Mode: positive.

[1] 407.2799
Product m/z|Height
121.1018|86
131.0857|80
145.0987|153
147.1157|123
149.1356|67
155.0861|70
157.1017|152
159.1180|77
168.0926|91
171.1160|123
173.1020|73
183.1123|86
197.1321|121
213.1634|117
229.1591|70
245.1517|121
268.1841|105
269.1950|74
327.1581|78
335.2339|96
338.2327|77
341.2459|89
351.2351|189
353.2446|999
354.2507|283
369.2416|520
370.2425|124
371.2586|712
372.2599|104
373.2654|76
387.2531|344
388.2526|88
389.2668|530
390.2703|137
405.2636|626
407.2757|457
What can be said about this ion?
Mass differences fit 2 H2O to 371.2586. The ion is C24H39O5+. tR 4.9 min.

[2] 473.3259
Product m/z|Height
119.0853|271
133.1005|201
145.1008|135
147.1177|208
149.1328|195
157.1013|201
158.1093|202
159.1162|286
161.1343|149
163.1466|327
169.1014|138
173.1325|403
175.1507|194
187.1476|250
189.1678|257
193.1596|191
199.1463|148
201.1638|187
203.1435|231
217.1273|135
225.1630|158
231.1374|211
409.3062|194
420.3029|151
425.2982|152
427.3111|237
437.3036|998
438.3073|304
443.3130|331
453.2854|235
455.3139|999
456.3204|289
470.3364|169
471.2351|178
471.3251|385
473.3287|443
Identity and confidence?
Mass differences fit 2 H2O to 437.3036. Ion C29H45O5+, likely [M+H]+ of C29H44O5; structure open. Confidence 0.81. tR 4.9 min.

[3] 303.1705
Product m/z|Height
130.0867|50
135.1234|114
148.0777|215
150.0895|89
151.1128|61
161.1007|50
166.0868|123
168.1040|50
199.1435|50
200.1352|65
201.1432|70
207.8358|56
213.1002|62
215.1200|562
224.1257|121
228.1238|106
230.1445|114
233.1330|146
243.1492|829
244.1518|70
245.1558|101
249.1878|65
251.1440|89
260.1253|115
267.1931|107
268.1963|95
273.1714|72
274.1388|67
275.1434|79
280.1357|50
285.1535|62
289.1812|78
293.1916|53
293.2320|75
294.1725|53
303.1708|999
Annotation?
Mass differences fit C2H4O2 to 243.1492. Ion formula probably C17H23N2O3+. tR 4.9 min.

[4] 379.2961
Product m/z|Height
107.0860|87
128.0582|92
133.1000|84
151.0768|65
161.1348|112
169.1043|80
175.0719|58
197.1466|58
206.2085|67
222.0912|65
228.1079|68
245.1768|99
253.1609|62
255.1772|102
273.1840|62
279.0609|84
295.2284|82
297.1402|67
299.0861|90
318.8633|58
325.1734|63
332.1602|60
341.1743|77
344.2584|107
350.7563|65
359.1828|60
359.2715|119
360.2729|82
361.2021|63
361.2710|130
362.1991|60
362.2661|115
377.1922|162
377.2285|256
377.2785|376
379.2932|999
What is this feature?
Mass differences fit H2O + NH3 to 344.2584. Ion formula probably C22H39N2O3+. A better scan would help confirm this. tR 4.9 min.

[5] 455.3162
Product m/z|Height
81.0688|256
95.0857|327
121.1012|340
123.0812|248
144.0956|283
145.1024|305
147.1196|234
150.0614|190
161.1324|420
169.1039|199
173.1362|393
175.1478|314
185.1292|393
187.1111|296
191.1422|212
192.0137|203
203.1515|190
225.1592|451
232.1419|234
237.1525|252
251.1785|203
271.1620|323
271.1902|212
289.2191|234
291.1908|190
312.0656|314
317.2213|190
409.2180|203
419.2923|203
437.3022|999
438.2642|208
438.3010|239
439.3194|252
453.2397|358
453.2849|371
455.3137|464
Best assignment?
The ion is C29H43O4+. A better scan would help confirm this. Much of the strong signal is not assigned to this ion. tR 5.0 min.

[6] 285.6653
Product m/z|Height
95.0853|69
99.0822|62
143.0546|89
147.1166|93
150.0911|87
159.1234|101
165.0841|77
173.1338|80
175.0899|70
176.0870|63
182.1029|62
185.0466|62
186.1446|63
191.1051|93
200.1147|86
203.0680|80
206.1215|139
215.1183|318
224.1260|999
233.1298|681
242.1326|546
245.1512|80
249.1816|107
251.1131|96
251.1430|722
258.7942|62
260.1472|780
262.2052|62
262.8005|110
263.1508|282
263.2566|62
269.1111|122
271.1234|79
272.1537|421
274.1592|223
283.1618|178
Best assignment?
Not annotated. tR 5.0 min.

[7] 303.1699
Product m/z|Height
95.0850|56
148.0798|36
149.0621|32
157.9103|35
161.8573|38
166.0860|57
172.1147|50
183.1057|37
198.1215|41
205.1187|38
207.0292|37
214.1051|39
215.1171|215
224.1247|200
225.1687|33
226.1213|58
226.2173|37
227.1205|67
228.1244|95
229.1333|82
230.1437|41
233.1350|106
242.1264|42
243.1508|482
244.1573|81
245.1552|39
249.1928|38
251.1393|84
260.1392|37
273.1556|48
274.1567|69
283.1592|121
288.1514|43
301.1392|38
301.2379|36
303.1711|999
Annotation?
Ion formula probably C17H23N2O3+. A better scan would help confirm this. tR 5.0 min.

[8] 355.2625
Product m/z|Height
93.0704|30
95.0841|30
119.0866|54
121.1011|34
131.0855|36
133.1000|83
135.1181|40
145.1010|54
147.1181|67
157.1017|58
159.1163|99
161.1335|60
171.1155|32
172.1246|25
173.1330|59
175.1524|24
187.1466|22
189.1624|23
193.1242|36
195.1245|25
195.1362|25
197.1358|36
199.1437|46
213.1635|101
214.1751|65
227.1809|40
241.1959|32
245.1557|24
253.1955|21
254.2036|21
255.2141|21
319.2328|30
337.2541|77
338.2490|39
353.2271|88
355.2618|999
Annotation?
The ion is C24H35O2+. tR 5.0 min.

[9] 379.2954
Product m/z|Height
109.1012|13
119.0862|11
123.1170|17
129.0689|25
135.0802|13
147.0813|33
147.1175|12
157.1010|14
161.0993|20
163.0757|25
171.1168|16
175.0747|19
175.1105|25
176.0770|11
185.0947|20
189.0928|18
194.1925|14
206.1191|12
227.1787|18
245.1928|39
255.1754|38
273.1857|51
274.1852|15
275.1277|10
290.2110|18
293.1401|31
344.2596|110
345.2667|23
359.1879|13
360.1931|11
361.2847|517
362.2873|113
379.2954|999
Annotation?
Mass differences fit H2O to 361.2847. Ion formula probably C22H39N2O3+. A better scan would help confirm this. Confidence 0.86. tR 5.0 min.

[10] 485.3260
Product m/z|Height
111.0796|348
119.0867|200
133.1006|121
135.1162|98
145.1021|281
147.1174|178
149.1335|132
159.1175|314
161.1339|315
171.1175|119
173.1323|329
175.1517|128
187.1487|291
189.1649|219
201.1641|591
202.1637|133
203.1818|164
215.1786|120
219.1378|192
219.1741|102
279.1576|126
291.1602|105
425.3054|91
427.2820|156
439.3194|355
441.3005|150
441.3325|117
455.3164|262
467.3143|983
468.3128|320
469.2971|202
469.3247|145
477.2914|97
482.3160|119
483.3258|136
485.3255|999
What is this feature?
Mass differences fit H2O to 467.3143, CH2O to 455.3164, CH2O2 to 439.3194. Ion C30H45O5+, likely [M+H]+ of C30H44O5; structure open. Confidence 0.79. tR 5.0 min.

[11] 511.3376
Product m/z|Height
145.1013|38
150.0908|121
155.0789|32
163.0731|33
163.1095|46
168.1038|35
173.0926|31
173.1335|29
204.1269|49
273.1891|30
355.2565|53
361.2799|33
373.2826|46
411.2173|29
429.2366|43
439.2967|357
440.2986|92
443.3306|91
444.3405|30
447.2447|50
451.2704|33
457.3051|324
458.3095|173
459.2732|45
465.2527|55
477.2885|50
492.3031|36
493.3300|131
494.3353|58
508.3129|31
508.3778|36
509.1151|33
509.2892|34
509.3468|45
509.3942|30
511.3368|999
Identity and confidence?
Mass differences fit 3 H2O to 457.3051. Ion formula probably C27H47N2O7+. A better scan would help confirm this. Confidence 0.77. tR 5.0 min.

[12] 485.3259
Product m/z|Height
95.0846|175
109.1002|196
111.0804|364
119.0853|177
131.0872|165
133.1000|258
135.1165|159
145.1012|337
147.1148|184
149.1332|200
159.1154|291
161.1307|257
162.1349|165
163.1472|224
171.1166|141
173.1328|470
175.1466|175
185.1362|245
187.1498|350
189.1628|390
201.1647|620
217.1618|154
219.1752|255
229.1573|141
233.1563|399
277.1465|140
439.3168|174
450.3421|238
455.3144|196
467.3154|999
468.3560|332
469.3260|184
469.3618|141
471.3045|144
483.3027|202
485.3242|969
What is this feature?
Mass differences fit H2O to 467.3154, CH2O to 455.3144. The ion is C30H45O5+. A better scan would help confirm this. Confidence 0.95. tR 5.0 min.

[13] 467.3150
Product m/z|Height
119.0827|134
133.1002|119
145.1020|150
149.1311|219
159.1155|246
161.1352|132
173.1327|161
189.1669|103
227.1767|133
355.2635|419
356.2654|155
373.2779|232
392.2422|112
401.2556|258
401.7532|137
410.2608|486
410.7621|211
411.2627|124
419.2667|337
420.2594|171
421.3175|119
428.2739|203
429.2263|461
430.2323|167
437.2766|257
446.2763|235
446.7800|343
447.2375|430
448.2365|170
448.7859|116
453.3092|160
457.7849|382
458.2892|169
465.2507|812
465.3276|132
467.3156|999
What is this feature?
Ion formula probably C30H43O4+. A better scan would help confirm this. Much of the strong signal is not assigned to this ion. tR 5.0 min.

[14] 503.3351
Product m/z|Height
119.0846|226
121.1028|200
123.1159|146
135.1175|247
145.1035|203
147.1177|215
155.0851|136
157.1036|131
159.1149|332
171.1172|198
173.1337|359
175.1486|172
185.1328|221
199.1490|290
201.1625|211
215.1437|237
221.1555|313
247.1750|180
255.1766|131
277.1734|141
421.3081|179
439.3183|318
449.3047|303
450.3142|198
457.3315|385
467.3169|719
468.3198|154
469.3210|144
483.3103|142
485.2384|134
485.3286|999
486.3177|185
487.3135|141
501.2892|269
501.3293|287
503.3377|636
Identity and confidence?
Mass differences fit 3 H2O to 449.3047, CH2O2 + H2O to 439.3183. The ion is C30H47O6+. A better scan would help confirm this. tR 5.1 min.

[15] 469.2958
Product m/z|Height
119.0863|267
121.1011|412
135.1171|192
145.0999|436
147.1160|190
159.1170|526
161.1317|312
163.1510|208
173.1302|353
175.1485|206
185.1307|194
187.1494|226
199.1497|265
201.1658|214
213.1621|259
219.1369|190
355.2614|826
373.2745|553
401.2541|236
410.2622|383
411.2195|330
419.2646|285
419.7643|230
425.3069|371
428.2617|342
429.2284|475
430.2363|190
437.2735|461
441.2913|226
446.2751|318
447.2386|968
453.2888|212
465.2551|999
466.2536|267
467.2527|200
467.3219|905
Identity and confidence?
Mass differences fit CO2 to 425.3069. Small ions: 159.1170 C12H15+, 135.1171 C10H15+, 121.1011 C9H13+. tR 5.1 min.

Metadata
Source: Mus musculus
Acquired on: maXis
Preparation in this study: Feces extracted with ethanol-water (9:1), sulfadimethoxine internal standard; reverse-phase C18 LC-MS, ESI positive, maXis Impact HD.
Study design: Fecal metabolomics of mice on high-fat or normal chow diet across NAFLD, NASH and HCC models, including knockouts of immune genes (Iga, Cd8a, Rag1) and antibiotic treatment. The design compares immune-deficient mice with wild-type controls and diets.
Sample metadata: treatment: normal chow diet; antibiotics: none; extract: ethanol-water (9:1); strain: FVB; method: reverse phase C18, ESI positive, maXis Impact HD; health: no IgA; material: feces; time: 4 months
Study: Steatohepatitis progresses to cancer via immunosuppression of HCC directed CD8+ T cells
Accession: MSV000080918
